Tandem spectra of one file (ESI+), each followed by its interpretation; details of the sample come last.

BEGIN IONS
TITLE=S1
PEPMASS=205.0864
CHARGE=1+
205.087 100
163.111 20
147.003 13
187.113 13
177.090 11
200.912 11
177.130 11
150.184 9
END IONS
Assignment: Tentative composition C12H13O3+. A better scan would help confirm this. Elutes at 20.5 min.

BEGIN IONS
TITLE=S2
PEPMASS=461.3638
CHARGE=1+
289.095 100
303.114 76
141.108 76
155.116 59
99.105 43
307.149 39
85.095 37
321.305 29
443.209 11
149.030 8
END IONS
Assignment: Tentative composition C29H49O4+. A better scan would help confirm this. Some main peaks are unassigned, so the spectrum may be mixed. Elutes at 20.5 min.

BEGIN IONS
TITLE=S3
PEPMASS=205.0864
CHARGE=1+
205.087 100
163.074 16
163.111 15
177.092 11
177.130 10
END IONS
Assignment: Tentative composition C12H13O3+. A better scan would help confirm this. Elutes at 20.1 min.

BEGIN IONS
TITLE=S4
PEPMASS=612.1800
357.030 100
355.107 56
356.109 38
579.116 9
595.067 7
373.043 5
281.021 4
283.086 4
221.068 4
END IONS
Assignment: Likely siloxane background ion. A better scan would help confirm this. Elutes at 20.3 min.

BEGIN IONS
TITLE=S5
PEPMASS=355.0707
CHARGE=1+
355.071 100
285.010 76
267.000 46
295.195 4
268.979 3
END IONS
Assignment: Likely siloxane background ion. Elutes at 20.4 min.

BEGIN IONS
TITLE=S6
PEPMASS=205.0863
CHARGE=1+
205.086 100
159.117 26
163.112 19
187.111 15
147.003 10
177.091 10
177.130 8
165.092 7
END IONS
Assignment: Tentative composition C12H13O3+. A better scan would help confirm this. Elutes at 19.6 min.

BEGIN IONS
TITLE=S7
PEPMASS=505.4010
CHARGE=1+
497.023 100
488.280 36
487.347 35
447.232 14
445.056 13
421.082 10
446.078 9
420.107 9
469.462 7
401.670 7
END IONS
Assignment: Tentative composition C30H53N2O4+. A better scan would help confirm this. Some main peaks are unassigned, so the spectrum may be mixed. Elutes at 20.6 min.

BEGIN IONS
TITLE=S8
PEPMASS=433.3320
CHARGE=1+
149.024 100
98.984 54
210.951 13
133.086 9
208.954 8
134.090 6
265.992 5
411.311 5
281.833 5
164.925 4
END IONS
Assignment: Tentative composition C27H45O4+. Elutes at 20.8 min.
Chance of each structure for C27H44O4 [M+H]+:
- 2-O-decyl 1-O-nonyl benzene-1,2-dicarboxylate, CCCCCCCCCCOC(=O)c1ccccc1C(=O)OCCCCCCCCC, p=0.16
- other, p=0.84
Peaks:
- m/z 149.024 C8H5O3+

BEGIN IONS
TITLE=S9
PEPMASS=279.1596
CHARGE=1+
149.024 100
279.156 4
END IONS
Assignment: Ion C16H23O4+, likely [M+H]+ of C16H22O4; structure open. Likely class: Benzene and substituted derivatives. Elutes at 20.6 min.
Chance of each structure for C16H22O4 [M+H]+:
- Diisobutyl phthalate, CC(C)COC(=O)c1ccccc1C(=O)OCC(C)C, p=0.30
- Octyl hydrogen phthalate, CCCCCCCCOC(=O)c1ccccc1C(=O)O, p=0.05
- Dibutyl phthalate, CCCCOC(=O)c1ccccc1C(=O)OCCCC, p=0.05
- other, p=0.60
Peaks:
- m/z 149.024 C8H5O3+ (C8H18O lost)

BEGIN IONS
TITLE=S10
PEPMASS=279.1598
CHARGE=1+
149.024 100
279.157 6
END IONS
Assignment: Ion C16H23O4+, likely [M+H]+ of C16H22O4; structure open. Likely class: Benzene and substituted derivatives. Elutes at 20.2 min.
Chance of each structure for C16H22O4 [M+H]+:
- Octyl hydrogen phthalate, CCCCCCCCOC(=O)c1ccccc1C(=O)O, p=0.28
- Diisobutyl phthalate, CC(C)COC(=O)c1ccccc1C(=O)OCC(C)C, p=0.06
- Dibutyl phthalate, CCCCOC(=O)c1ccccc1C(=O)OCCCC, p=0.05
- other, p=0.61
Peaks:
- m/z 279.157 C16H23O4+ (precursor)
- m/z 149.024 C8H5O3+ (C8H18O lost)

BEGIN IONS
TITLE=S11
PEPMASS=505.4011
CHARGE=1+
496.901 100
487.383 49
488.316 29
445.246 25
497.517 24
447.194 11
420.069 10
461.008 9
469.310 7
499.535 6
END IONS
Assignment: Tentative composition C30H53N2O4+. A better scan would help confirm this. Elutes at 19.4 min.

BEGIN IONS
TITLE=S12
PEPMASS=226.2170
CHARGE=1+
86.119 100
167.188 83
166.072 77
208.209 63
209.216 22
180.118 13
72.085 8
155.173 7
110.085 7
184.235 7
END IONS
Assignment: Tentative composition C14H28NO+. Some main peaks are unassigned, so the spectrum may be mixed. Elutes at 20.0 min.

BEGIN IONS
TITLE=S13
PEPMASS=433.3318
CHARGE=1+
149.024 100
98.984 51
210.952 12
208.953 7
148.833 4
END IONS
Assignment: Tentative composition C27H45O4+. Elutes at 19.3 min.
Chance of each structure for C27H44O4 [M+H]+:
- 2-O-decyl 1-O-nonyl benzene-1,2-dicarboxylate, CCCCCCCCCCOC(=O)c1ccccc1C(=O)OCCCCCCCCC, p=0.16
- other, p=0.84
Peaks:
- m/z 149.024 C8H5O3+

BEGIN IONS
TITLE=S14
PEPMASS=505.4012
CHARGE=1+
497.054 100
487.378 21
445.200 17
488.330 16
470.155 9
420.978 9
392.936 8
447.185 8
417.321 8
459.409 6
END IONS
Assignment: Tentative composition C30H53N2O4+. A better scan would help confirm this. Some main peaks are unassigned, so the spectrum may be mixed. Elutes at 19.8 min.

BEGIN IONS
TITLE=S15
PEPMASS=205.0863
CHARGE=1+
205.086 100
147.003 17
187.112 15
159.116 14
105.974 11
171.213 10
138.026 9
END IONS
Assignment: Tentative composition C12H13O3+. A better scan would help confirm this. Elutes at 20.7 min.

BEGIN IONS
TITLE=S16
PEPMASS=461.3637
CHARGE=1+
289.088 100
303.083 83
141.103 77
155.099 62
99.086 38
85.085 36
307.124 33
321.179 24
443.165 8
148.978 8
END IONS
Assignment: Tentative composition C29H49O4+. A better scan would help confirm this. Some main peaks are unassigned, so the spectrum may be mixed. Elutes at 20.9 min.

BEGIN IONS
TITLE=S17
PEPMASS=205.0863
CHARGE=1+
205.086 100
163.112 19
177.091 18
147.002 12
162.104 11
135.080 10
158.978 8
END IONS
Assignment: Tentative composition C12H13O3+. A better scan would help confirm this. Elutes at 19.4 min.

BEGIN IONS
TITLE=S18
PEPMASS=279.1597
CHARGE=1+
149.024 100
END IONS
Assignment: Ion C16H23O4+, likely [M+H]+ of C16H22O4; structure open. Likely class: Benzene and substituted derivatives. Elutes at 19.4 min.
Chance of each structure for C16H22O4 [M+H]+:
- Diisobutyl phthalate, CC(C)COC(=O)c1ccccc1C(=O)OCC(C)C, p=0.30
- Octyl hydrogen phthalate, CCCCCCCCOC(=O)c1ccccc1C(=O)O, p=0.05
- Dibutyl phthalate, CCCCOC(=O)c1ccccc1C(=O)OCCCC, p=0.05
- other, p=0.60
Peaks:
- m/z 149.024 C8H5O3+ (C8H18O lost)

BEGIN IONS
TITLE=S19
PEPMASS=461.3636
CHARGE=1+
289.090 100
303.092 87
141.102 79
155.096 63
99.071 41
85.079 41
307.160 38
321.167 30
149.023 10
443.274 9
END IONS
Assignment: Composition C29H49O4+; not identified further. A better scan would help confirm this. Some main peaks are unassigned, so the spectrum may be mixed. Elutes at 19.4 min.

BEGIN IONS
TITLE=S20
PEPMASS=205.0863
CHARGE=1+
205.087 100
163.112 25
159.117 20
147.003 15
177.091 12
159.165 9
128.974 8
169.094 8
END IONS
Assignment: Tentative composition C12H13O3+. A better scan would help confirm this. Elutes at 19.9 min.

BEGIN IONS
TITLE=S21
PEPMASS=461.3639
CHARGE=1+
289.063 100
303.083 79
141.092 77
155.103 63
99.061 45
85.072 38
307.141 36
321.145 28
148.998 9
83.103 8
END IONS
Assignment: Tentative composition C29H49O4+. A better scan would help confirm this. Some main peaks are unassigned, so the spectrum may be mixed. Elutes at 20.1 min.

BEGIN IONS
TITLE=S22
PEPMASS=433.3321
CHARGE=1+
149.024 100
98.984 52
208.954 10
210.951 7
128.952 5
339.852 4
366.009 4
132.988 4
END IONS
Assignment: Tentative composition C27H45O4+. Elutes at 20.0 min.
Chance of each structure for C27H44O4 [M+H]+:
- 2-O-decyl 1-O-nonyl benzene-1,2-dicarboxylate, CCCCCCCCCCOC(=O)c1ccccc1C(=O)OCCCCCCCCC, p=0.16
- other, p=0.84
Peaks:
- m/z 149.024 C8H5O3+

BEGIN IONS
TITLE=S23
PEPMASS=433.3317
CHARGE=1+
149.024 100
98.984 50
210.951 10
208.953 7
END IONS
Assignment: Tentative composition C27H45O4+. Elutes at 19.5 min.
Chance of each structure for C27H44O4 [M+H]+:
- 2-O-decyl 1-O-nonyl benzene-1,2-dicarboxylate, CCCCCCCCCCOC(=O)c1ccccc1C(=O)OCCCCCCCCC, p=0.16
- other, p=0.84
Peaks:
- m/z 149.024 C8H5O3+

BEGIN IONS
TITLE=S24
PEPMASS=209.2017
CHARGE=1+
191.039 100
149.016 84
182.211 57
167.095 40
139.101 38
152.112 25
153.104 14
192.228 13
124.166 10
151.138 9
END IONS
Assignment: No annotation. Elutes at 20.6 min.

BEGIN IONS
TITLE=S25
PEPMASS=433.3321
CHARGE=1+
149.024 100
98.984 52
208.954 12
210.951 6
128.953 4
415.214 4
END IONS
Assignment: Tentative composition C27H45O4+. Elutes at 20.2 min.
Chance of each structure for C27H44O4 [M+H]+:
- 2-O-decyl 1-O-nonyl benzene-1,2-dicarboxylate, CCCCCCCCCCOC(=O)c1ccccc1C(=O)OCCCCCCCCC, p=0.16
- other, p=0.84
Peaks:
- m/z 149.024 C8H5O3+

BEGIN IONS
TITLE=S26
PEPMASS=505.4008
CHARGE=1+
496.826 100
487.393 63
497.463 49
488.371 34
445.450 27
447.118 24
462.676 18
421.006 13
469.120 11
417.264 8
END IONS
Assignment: Tentative composition C30H53N2O4+. Elutes at 20.9 min.

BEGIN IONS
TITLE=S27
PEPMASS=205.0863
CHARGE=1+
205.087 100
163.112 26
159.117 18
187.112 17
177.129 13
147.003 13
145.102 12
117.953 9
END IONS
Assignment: Tentative composition C12H13O3+. A better scan would help confirm this. Elutes at 20.3 min.

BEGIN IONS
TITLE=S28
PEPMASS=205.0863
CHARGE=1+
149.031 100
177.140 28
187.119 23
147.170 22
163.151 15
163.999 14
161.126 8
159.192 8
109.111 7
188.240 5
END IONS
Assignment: Tentative composition C12H13O3+. A better scan would help confirm this. Some main peaks are unassigned, so the spectrum may be mixed. Elutes at 19.4 min.

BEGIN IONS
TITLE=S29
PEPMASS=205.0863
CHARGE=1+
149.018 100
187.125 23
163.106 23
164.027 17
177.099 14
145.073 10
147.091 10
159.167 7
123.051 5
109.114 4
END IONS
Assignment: Tentative composition C12H13O3+. A better scan would help confirm this. Some main peaks are unassigned, so the spectrum may be mixed. Elutes at 19.9 min.

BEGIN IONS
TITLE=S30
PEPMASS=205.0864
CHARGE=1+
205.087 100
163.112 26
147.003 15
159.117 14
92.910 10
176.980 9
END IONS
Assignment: Tentative composition C12H13O3+. A better scan would help confirm this. Elutes at 20.9 min.

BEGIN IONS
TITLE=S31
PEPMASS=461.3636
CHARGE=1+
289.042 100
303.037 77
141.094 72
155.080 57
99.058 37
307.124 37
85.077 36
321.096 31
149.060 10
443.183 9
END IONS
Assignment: Tentative composition C29H49O4+. A better scan would help confirm this. Some main peaks are unassigned, so the spectrum may be mixed. Elutes at 19.9 min.

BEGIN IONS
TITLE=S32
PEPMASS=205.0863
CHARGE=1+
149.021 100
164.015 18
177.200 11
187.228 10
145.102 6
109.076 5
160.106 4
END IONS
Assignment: Tentative composition C12H13O3+. A better scan would help confirm this. Some main peaks are unassigned, so the spectrum may be mixed. Elutes at 20.7 min.

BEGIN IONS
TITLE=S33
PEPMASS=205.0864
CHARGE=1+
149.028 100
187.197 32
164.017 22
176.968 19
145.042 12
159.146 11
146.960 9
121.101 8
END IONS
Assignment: Tentative composition C12H13O3+. A better scan would help confirm this. Some main peaks are unassigned, so the spectrum may be mixed. Elutes at 20.5 min.

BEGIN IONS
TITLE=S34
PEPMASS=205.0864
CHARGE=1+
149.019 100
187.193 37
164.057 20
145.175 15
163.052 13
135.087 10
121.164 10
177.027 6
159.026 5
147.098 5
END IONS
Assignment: Composition C12H13O3+; not identified further. A better scan would help confirm this. Some main peaks are unassigned, so the spectrum may be mixed. Elutes at 20.1 min.

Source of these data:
MS platform: LTQ Velos ETD
Study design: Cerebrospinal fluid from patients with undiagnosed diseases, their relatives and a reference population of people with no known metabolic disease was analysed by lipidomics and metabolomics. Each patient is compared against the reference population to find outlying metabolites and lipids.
Run type: blank
Method: LC-MS/MS lipidomics, positive mode
Title: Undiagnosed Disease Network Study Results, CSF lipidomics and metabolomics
